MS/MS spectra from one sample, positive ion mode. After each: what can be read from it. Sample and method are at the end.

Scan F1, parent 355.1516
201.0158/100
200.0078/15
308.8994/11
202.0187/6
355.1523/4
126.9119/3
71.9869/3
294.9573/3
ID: Unassigned. Retention 3.7 min.

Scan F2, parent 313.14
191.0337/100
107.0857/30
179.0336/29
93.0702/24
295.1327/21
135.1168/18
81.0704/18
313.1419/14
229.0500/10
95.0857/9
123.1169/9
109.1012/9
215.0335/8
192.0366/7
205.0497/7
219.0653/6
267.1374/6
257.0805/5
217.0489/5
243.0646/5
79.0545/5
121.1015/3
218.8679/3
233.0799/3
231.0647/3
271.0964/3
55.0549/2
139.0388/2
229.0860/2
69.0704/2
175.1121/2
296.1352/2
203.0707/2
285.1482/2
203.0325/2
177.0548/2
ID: Small ions: 135.1168 C10H15+, 123.1169 C9H15+, 109.1012 C8H13+, 107.0857 C8H11+, 95.0857 C7H11+, 93.0702 C7H9+, 81.0704 C6H9+. Retention 3.7 min.

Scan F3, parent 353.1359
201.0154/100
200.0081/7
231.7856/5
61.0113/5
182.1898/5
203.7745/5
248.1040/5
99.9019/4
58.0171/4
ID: Unknown. Retention 3.7 min.

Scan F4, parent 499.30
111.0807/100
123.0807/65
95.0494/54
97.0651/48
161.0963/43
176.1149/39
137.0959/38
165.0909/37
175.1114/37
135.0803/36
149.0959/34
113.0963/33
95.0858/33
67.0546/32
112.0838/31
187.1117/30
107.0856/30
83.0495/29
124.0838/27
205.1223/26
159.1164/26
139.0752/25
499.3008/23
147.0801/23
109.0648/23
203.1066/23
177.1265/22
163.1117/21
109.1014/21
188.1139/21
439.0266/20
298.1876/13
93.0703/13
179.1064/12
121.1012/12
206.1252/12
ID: Small ions: 163.1117 C11H15O+, 123.0807 C8H11O+, 113.0963 C7H13O+, 111.0807 C7H11O+, 109.1014 C8H13+, 109.0648 C7H9O+, 107.0856 C8H11+, 97.0651 C6H9O+, 95.0858 C7H11+, 95.0494 C6H7O+, 93.0703 C7H9+, 83.0495 C5H7O+, 67.0546 C5H7+. Retention 3.8 min.

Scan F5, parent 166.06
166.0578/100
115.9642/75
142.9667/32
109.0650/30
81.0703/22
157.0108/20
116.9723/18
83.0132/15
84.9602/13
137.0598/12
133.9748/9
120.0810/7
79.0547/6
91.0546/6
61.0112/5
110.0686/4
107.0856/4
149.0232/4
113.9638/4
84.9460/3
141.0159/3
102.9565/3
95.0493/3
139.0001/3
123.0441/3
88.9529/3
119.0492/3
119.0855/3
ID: Small ions: 83.0132 C4H3O2+. Retention 3.8 min.

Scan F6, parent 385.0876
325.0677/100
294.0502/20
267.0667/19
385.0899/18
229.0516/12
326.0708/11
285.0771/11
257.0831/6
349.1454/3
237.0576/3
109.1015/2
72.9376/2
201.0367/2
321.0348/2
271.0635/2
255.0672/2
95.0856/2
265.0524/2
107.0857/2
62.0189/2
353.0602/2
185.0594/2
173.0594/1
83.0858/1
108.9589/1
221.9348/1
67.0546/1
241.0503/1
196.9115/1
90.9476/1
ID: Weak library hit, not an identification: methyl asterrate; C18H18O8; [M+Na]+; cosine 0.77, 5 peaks. Retention 3.9 min.

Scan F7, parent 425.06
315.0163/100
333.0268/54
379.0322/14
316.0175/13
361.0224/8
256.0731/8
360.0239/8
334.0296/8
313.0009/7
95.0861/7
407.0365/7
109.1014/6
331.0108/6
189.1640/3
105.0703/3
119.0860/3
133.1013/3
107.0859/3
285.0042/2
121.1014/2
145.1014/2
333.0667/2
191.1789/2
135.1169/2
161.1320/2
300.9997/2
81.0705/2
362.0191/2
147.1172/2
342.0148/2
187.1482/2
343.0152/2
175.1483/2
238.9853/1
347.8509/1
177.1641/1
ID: Small ions: 109.1014 C8H13+, 95.0861 C7H11+. Retention 4.1 min.

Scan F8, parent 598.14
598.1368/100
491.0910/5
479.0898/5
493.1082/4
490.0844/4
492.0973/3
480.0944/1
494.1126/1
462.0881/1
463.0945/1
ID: No confident match or formula. Retention 4.1 min.

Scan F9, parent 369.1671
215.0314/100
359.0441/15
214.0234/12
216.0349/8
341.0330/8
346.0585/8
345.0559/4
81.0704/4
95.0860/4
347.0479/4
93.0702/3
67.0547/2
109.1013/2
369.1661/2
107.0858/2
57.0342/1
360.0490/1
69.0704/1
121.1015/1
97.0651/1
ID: No annotation. Retention 4.2 min.

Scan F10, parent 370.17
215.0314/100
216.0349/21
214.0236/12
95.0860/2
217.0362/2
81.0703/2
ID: Ion formula probably C20H26NaO5+. What was isolated is the M+1 isotope of that ion. Retention 4.2 min.

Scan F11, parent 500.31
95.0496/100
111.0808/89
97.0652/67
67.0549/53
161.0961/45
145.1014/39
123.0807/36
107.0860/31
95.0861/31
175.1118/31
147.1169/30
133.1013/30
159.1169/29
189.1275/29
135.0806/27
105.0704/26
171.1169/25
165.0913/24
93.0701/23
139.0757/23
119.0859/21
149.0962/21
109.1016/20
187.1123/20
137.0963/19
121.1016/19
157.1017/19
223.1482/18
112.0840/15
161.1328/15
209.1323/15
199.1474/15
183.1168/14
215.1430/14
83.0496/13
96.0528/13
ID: Ion formula probably C30H43O6+. Likely class: Steroids and steroid derivatives. What was isolated is the M+1 isotope of that ion. Retention 4.3 min.

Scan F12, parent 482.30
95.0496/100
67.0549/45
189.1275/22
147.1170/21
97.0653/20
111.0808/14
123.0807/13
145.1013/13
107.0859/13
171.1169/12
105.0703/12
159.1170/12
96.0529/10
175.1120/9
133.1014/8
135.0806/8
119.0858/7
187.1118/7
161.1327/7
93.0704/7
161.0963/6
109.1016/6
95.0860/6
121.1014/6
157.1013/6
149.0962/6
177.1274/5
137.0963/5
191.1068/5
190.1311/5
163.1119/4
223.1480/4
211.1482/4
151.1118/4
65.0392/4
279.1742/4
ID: Ion formula probably C30H41O5+. What was isolated is the M+1 isotope of that ion. Retention 4.3 min.

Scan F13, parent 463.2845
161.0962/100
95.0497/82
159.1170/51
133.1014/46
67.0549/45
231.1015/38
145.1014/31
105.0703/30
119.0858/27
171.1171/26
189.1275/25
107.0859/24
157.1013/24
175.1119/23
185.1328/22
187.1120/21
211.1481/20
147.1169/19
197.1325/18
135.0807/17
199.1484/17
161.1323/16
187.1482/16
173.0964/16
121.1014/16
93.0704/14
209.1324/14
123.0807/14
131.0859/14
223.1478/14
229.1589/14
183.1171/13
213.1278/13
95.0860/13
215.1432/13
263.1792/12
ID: Small ions: 171.1171 C13H15+, 161.1323 C12H17+, 159.1170 C12H15+, 157.1013 C12H13+, 147.1169 C11H15+, 145.1014 C11H13+, 135.0807 C9H11O+, 133.1014 C10H13+, 131.0859 C10H11+, 123.0807 C8H11O+, 119.0858 C9H11+, 107.0859 C8H11+, 105.0703 C8H9+, 95.0860 C7H11+, 95.0497 C6H7O+, 93.0704 C7H9+, 67.0549 C5H7+. Retention 4.3 min.

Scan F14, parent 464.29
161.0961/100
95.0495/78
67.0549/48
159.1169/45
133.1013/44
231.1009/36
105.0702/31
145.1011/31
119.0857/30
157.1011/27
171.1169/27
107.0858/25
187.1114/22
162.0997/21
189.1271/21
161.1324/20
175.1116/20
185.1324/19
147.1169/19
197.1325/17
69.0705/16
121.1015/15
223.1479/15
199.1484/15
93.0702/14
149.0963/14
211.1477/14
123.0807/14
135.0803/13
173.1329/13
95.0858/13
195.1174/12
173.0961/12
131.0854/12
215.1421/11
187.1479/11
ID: Small ions: 173.1329 C13H17+, 171.1169 C13H15+, 161.1324 C12H17+, 159.1169 C12H15+, 157.1011 C12H13+, 149.0963 C10H13O+, 147.1169 C11H15+, 145.1011 C11H13+, 135.0803 C9H11O+, 133.1013 C10H13+, 131.0854 C10H11+, 123.0807 C8H11O+, 119.0857 C9H11+, 107.0858 C8H11+, 105.0702 C8H9+, 95.0858 C7H11+, 95.0495 C6H7O+, 93.0702 C7H9+, 69.0705 C5H9+, 67.0549 C5H7+. Retention 4.3 min.

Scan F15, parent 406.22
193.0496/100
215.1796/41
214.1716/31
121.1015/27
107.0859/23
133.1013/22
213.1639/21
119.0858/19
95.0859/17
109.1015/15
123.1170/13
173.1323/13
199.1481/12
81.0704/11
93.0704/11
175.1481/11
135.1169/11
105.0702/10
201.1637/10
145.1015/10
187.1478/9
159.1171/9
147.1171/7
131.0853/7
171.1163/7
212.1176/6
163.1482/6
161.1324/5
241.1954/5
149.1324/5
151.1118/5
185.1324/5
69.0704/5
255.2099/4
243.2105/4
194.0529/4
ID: Small ions: 173.1323 C13H17+, 163.1482 C12H19+, 161.1324 C12H17+, 159.1171 C12H15+, 147.1171 C11H15+, 145.1015 C11H13+, 135.1169 C10H15+, 133.1013 C10H13+, 131.0853 C10H11+, 123.1170 C9H15+, 119.0858 C9H11+, 109.1015 C8H13+, 107.0859 C8H11+, 105.0702 C8H9+, 95.0859 C7H11+, 93.0704 C7H9+, 81.0704 C6H9+. Retention 4.4 min.

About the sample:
Species: Euphorbiaceae
Acquired on: Q-Exactive Plus
Study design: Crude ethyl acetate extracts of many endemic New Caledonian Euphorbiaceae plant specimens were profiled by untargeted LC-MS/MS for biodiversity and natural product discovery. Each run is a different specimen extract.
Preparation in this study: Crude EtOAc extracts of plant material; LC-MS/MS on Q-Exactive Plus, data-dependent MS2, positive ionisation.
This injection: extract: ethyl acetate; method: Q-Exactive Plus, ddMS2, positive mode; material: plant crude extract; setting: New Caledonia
Title: New Caledonian Euphorbiaceae part2
